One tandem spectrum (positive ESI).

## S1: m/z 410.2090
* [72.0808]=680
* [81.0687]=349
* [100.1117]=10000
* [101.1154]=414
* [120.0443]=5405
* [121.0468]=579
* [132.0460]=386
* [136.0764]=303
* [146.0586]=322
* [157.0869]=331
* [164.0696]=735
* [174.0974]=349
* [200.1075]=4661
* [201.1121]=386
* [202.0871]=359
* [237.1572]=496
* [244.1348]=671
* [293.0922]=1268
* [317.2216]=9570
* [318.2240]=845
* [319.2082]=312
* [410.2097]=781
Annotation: By mass alone: 100.1117 C6H14N+, 72.0808 C4H10N+. It comes off at 449 s.

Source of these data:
Mass spectrometer: ESI-qQTOF Impact II
Run type: medium control
Medium: A1 medium
Project: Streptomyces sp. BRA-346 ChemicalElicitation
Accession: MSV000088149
